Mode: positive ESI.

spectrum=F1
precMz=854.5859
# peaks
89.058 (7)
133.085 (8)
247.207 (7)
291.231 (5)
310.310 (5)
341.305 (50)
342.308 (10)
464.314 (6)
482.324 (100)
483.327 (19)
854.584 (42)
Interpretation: Best ion formula, uncertain: C43H84NO15+. This scan alone may not settle the call. Observed at 381 s.

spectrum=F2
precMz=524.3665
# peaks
85.100 (10) [C6H13+]
89.059 (17)
121.063 (5) [C8H9O+]
124.999 (5) [C2H6O4P+]
127.147 (7) [C9H19+]
133.084 (15)
177.112 (10)
184.072 (100) [C5H15NO4P+]
185.076 (8)
291.230 (7)
341.304 (7) [C21H41O3+]
452.779 (7)
453.277 (6)
455.254 (8)
515.849 (18)
516.349 (8)
518.324 (10)
524.369 (62) [C26H55NO7P+ (precursor)]
Interpretation: The ion is C26H55NO7P+. Likely class: Glycerophospholipids. This scan alone may not settle the call. Confidence 0.90. Observed at 377 s.

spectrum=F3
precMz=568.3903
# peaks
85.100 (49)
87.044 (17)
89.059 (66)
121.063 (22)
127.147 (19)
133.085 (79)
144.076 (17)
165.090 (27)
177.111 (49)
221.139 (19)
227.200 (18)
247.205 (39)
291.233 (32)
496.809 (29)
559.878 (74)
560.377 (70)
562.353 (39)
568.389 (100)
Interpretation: Fragments with one fitting formula: 127.147 C9H19+, 89.059 C4H9O2+, 87.044 C4H7O2+, 85.100 C6H13+. Formula: undetermined. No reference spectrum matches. Observed at 375 s.

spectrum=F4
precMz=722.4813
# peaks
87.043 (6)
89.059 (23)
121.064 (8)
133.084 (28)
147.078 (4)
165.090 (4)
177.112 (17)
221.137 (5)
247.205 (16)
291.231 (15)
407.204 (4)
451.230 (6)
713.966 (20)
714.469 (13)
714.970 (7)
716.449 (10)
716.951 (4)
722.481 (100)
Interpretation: Fragments with one fitting formula: 89.059 C4H9O2+, 87.043 C4H7O2+. Formula: undetermined. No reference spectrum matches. Observed at 372 s.

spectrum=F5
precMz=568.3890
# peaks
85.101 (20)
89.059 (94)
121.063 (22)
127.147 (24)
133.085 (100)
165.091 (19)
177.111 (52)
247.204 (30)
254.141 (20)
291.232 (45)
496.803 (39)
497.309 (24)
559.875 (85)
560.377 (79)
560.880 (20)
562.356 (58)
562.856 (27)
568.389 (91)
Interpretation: Fragments with one fitting formula: 127.147 C9H19+, 89.059 C4H9O2+, 85.101 C6H13+. Formula: undetermined. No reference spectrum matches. Observed at 376 s.

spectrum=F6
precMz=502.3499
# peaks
85.101 (37) [C6H13+]
87.041 (13)
89.059 (100)
121.063 (45) [C8H9O+]
127.146 (36) [C9H19+]
133.085 (69)
165.092 (17)
177.110 (37)
210.115 (14)
247.202 (18)
291.230 (32) [C19H31O2+]
407.199 (12)
430.765 (26)
431.267 (24) [C25H37NO5+•]
433.242 (29)
451.224 (14)
493.835 (33)
496.313 (27)
Interpretation: Best ion formula, uncertain: C30H48NO5+. This scan alone may not settle the call. Confidence 0.70. Observed at 378 s.

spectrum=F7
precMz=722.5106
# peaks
85.099 (3)
87.042 (4)
89.058 (14) [C4H9O2+]
121.063 (4) [C8H9O+]
133.085 (18) [C6H13O3+]
147.080 (3) [C10H11O+]
165.091 (5)
177.111 (7) [C8H17O4+]
247.205 (16) [C17H27O+]
248.211 (2)
273.219 (2) [C19H29O+]
291.233 (12)
292.233 (3)
665.347 (3)
705.478 (8) [C37H69O12+]
706.477 (4)
720.419 (3)
722.505 (100) [C37H72NO12+ (precursor)]
Interpretation: [M+NH4]+ of C37H68O12; best candidate, uncertain: CCCCCCCCCc1ccc(OCCOCCOCCOCCOCCOCCOCCOCCOCCOCCOCCO)cc1. Confidence 0.65. Observed at 381 s.
Candidates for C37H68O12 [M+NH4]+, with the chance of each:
  CCCCCCCCCc1ccc(OCCOCCOCCOCCOCCOCCOCCOCCOCCOCCOCCO)cc1 0.65
  none of these 0.35

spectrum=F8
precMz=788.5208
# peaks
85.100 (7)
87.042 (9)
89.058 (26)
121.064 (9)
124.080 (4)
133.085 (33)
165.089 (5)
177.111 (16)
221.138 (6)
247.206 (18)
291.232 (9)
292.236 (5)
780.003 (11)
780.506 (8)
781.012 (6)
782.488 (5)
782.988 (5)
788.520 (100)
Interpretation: Fragments with one fitting formula: 89.058 C4H9O2+, 85.100 C6H13+. Formula: undetermined. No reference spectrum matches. Observed at 372 s.

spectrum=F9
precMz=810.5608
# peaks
87.042 (5)
89.059 (10) [C4H9O2+]
121.063 (3) [C8H9O+]
131.069 (4) [C6H11O3+]
133.085 (20) [C6H13O3+]
165.089 (2) [C10H13O2+]
175.096 (2) [C8H15O4+]
177.112 (5) [C8H17O4+]
247.204 (13) [C17H27O+]
273.224 (2)
291.231 (14) [C19H31O2+]
292.236 (2)
335.260 (2) [C24H33N+•]
729.406 (2)
793.532 (5) [C41H77O14+]
794.534 (3)
807.421 (3)
810.557 (100) [C41H80NO14+ (precursor)]
Interpretation: [M+NH4]+ of C41H76O14; best candidate, uncertain: CCCCCCCCCc1ccc(OCCOCCOCCOCCOCCOCCOCCOCCOCCOCCOCCOCCOCCO)cc1. This scan alone may not settle the call. Confidence 0.61. Observed at 380 s.
Candidates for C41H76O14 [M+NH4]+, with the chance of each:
  CCCCCCCCCc1ccc(OCCOCCOCCOCCOCCOCCOCCOCCOCCOCCOCCOCCOCCO)cc1 0.61
  none of these 0.39

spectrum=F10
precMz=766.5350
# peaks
85.100 (4) [C6H13+]
87.043 (5) [C4H7O2+]
89.059 (18) [C4H9O2+]
121.063 (5) [C8H9O+]
131.071 (2)
133.086 (21) [C6H13O3+]
147.079 (3) [C10H11O+]
165.091 (3) [C10H13O2+]
177.110 (10) [C8H17O4+]
247.205 (14) [C17H27O+]
248.211 (3)
291.230 (13) [C19H31O2+]
292.237 (2)
392.279 (2) [C23H38NO4+]
397.269 (5) [C26H37O3+]
749.505 (7) [C39H73O13+]
750.508 (5)
766.530 (100) [C39H76NO13+ (precursor)]
Interpretation: Best ion formula, uncertain: C39H76NO13+. Confidence 0.59. Observed at 380 s.
Candidates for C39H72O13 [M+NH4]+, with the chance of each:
  CCCCCCCCCc1ccc(OCCOCCOCCOCCOCCOCCOCCOCCOCCOCCOCCOCCO)cc1 0.48
  none of these 0.52

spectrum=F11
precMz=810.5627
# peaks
85.100 (4) [C6H13+]
87.043 (5) [C4H7O2+]
89.059 (20) [C4H9O2+]
121.063 (2) [C8H9O+]
131.069 (3) [C6H11O3+]
133.085 (22) [C6H13O3+]
134.086 (3)
147.078 (3)
177.112 (7) [C8H17O4+]
247.205 (17) [C17H27O+]
291.232 (10) [C19H31O2+]
292.236 (4)
729.406 (3)
793.535 (7)
794.536 (3)
807.404 (4)
808.415 (3)
810.558 (100) [C41H80NO14+ (precursor)]
Interpretation: [M+NH4]+ of C41H76O14; best candidate, uncertain: CCCCCCCCCc1ccc(OCCOCCOCCOCCOCCOCCOCCOCCOCCOCCOCCOCCOCCO)cc1. This scan alone may not settle the call. Confidence 0.58. Observed at 379 s.
Candidates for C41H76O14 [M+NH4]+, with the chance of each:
  CCCCCCCCCc1ccc(OCCOCCOCCOCCOCCOCCOCCOCCOCCOCCOCCOCCOCCO)cc1 0.58
  none of these 0.42

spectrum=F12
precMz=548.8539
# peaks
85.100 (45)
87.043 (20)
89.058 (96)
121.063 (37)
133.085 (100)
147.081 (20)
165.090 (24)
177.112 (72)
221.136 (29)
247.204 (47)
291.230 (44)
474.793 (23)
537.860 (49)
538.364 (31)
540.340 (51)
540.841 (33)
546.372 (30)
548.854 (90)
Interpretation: Fragments with one fitting formula: 89.058 C4H9O2+, 87.043 C4H7O2+, 85.100 C6H13+. Formula: undetermined. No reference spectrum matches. Observed at 376 s.

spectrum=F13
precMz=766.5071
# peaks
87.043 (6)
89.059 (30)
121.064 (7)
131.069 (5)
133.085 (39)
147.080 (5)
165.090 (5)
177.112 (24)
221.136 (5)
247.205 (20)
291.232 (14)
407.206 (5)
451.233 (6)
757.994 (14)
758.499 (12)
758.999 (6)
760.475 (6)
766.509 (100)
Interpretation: Fragments with one fitting formula: 89.059 C4H9O2+, 87.043 C4H7O2+. Formula: undetermined. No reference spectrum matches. Observed at 371 s.

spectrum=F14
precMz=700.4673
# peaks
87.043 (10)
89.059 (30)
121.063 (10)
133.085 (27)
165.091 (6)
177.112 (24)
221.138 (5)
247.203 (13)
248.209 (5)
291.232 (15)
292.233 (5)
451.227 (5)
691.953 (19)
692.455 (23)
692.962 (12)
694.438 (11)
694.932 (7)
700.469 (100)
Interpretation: Fragments with one fitting formula: 165.091 C10H13O2+, 89.059 C4H9O2+, 87.043 C4H7O2+. Formula: undetermined. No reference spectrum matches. Observed at 374 s.

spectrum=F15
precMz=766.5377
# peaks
85.103 (3)
87.043 (3) [C4H7O2+]
89.059 (17) [C4H9O2+]
121.064 (3) [C8H9O+]
131.070 (5) [C6H11O3+]
133.085 (24) [C6H13O3+]
165.090 (3) [C10H13O2+]
177.111 (11) [C8H17O4+]
221.136 (3) [C10H21O5+]
247.205 (19) [C17H27O+]
248.210 (3)
273.221 (3) [C19H29O+]
291.231 (15) [C19H31O2+]
292.238 (3) [C19H32O2+•]
335.259 (3) [C24H33N+•]
749.506 (9)
750.510 (5)
766.532 (100) [C39H76NO13+ (precursor)]
Interpretation: Best ion formula, uncertain: C39H76NO13+. Confidence 0.59. Observed at 380 s.
Candidates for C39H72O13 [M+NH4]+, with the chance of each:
  CCCCCCCCCc1ccc(OCCOCCOCCOCCOCCOCCOCCOCCOCCOCCOCCOCCO)cc1 0.48
  none of these 0.52

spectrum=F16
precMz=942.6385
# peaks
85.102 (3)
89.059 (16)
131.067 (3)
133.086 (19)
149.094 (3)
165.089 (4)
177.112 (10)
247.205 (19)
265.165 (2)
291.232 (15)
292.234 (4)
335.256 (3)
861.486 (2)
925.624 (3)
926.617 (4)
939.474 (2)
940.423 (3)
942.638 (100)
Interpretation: Fragments with one fitting formula: 133.086 C6H13O3+, 89.059 C4H9O2+. Formula: undetermined. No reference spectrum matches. Observed at 379 s.

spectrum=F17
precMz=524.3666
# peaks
85.100 (11) [C6H13+]
87.053 (5)
89.059 (17)
121.064 (8) [C8H9O+]
127.148 (8) [C9H19+]
133.085 (11)
166.093 (5)
177.111 (9)
184.072 (100) [C5H15NO4P+]
185.075 (6)
291.231 (8)
452.776 (10)
453.278 (6)
455.253 (7)
455.759 (5)
515.841 (10)
516.346 (9)
524.373 (38) [C26H55NO7P+ (precursor)]
Interpretation: The ion is C26H55NO7P+. This scan alone may not settle the call. Confidence 0.90. Observed at 379 s.

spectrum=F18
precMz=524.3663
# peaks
85.100 (8) [C6H13+]
89.059 (13)
121.062 (4)
124.999 (7) [C2H6O4P+]
127.147 (7) [C9H19+]
133.084 (14)
177.112 (10)
184.073 (100) [C5H15NO4P+]
185.077 (7)
247.206 (7)
291.234 (7)
452.778 (6)
515.850 (12)
516.349 (9)
518.328 (8)
518.829 (5)
524.370 (55) [C26H55NO7P+ (precursor)]
Interpretation: The ion is C26H55NO7P+. Likely class: Glycerophospholipids. This scan alone may not settle the call. Confidence 0.94. Observed at 378 s.

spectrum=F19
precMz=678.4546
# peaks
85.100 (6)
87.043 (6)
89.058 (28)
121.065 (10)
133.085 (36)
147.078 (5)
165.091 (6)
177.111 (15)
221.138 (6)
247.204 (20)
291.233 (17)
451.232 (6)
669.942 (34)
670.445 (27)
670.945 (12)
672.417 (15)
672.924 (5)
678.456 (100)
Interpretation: Fragments with one fitting formula: 121.065 C8H9O+, 89.058 C4H9O2+, 87.043 C4H7O2+, 85.100 C6H13+. Formula: undetermined. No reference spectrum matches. Observed at 373 s.

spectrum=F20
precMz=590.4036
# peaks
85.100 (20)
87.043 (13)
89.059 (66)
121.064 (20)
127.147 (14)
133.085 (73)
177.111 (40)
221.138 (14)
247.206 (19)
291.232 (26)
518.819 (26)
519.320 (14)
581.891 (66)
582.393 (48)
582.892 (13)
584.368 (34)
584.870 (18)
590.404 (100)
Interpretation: Fragments with one fitting formula: 127.147 C9H19+, 89.059 C4H9O2+, 87.043 C4H7O2+, 85.100 C6H13+. Formula: undetermined. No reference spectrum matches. Observed at 375 s.

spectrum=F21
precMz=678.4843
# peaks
85.100 (2) [C6H13+]
87.043 (3) [C4H7O2+]
89.058 (15) [C4H9O2+]
121.064 (5) [C8H9O+]
133.084 (15) [C6H13O3+]
134.088 (2)
147.081 (2)
165.090 (3) [C10H13O2+]
175.098 (2) [C11H13NO+•]
177.112 (10) [C8H17O4+]
247.207 (10)
248.207 (4)
283.263 (3) [C18H35O2+]
291.232 (16) [C19H31O2+]
292.234 (3)
661.450 (15) [C35H65O11+]
662.459 (6)
678.479 (100) [C35H68NO11+ (precursor)]
Interpretation: Tentatively CCCCCCCCCc1ccc(OCCOCCOCCOCCOCCOCCOCCOCCOCCOCCO)cc1 or a related isomer (C35H64O11, [M+NH4]+). Confidence 0.50. Observed at 382 s.
Candidates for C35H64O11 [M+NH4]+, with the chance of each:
  CCCCCCCCCc1ccc(OCCOCCOCCOCCOCCOCCOCCOCCOCCOCCO)cc1 0.27
  CCCCCCC(C)(C)c1ccc(OCCOCCOCCOCCOCCOCCOCCOCCOCCOCCO)cc1 0.16
  CC(C)CC(C)CC(C)c1ccc(OCCOCCOCCOCCOCCOCCOCCOCCOCCOCCO)cc1 0.04
  none of these 0.53

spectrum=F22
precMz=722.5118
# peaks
87.043 (3) [C4H7O2+]
89.059 (14)
121.064 (3) [C8H9O+]
133.085 (18)
147.078 (4) [C10H11O+]
149.095 (3) [C10H13O+]
165.090 (3) [C10H13O2+]
177.111 (9)
221.135 (2)
247.206 (14)
248.208 (3)
291.232 (14) [C19H31O2+]
292.235 (4)
641.353 (2)
663.371 (2)
705.477 (9) [C41H70O7P+]
706.483 (5)
722.505 (100) [C41H73NO7P+ (precursor)]
Interpretation: Best ion formula, uncertain: C41H73NO7P+. This spectrum alone may not be enough to confirm it. Confidence 0.69. Observed at 381 s.

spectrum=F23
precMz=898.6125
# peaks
85.100 (1) [C6H13+]
87.043 (2) [C4H7O2+]
89.059 (7) [C4H9O2+]
131.070 (2) [C6H11O3+]
133.085 (14) [C6H13O3+]
165.089 (3) [C10H13O2+]
175.097 (2) [C11H13NO+•]
177.112 (5) [C8H17O4+]
221.138 (2) [C10H21O5+]
247.206 (10)
248.212 (2)
273.221 (2) [C19H29O+]
291.231 (10) [C19H31O2+]
817.455 (2)
881.577 (3) [C45H85O16+]
882.582 (2)
895.471 (2)
898.612 (100) [C45H88NO16+ (precursor)]
Interpretation: Tentatively CCCCCCCCCc1ccc(OCCOCCOCCOCCOCCOCCOCCOCCOCCOCCOCCOCCOCCOCCOCCO)cc1 or a related isomer (C45H84O16, [M+NH4]+). Confidence 0.52. Observed at 378 s.
Candidates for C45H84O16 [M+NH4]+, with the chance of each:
  CCCCCCCCCc1ccc(OCCOCCOCCOCCOCCOCCOCCOCCOCCOCCOCCOCCOCCOCCOCCO)cc1 0.39
  CCC(C)CCC(CC)c1ccc(OCCOCCOCCOCCOCCOCCOCCOCCOCCOCCOCCOCCOCCOCCOCCO)cc1 0.04
  none of these 0.57

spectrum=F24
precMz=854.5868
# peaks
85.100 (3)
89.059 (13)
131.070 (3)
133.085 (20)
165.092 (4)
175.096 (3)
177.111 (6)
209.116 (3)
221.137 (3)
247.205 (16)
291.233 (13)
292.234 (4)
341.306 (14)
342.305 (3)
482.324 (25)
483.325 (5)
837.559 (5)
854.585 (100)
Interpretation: Losses from the precursor: NH3 to 837.559. Fragments with one fitting formula: 131.070 C6H11O3+, 89.059 C4H9O2+, 85.100 C6H13+. Formula: undetermined. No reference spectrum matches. Observed at 379 s.

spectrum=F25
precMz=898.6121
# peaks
87.043 (6) [C4H7O2+]
89.059 (19) [C4H9O2+]
121.065 (3) [C8H9O+]
133.085 (25) [C6H13O3+]
134.088 (4)
165.090 (4) [C10H13O2+]
175.095 (3) [C8H15O4+]
177.112 (11) [C8H17O4+]
247.205 (16) [C17H27O+]
248.207 (4)
273.221 (3) [C19H29O+]
291.231 (10) [C19H31O2+]
292.236 (4)
341.307 (5) [C24H39N+•]
482.328 (6) [C23H48NO9+]
881.591 (4)
895.469 (5)
898.611 (100) [C45H88NO16+ (precursor)]
Interpretation: Best ion formula, uncertain: C45H88NO16+. Confidence 0.88. Observed at 380 s.

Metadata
Organism: Homo sapiens
Mass spectrometer: maXis
Study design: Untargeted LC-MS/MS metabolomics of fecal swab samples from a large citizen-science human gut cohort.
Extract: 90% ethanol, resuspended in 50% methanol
Material: feces
Clinical group: unhealthy (not otherwise specified)
Study: AmericanGut3K dataset
Keywords: Fecal
